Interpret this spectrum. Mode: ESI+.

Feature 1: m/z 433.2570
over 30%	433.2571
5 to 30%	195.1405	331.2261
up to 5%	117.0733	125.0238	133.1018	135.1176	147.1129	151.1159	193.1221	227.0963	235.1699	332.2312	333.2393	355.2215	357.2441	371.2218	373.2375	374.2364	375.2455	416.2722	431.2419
Ion formula probably C23H38NaO6+. Observed at 346 s.

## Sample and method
Source given for the study: food metagenome
Acquired on: maXis
This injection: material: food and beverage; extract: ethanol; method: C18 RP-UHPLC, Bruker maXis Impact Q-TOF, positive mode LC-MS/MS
Title: Global Foodomics dataset 3500
Accession: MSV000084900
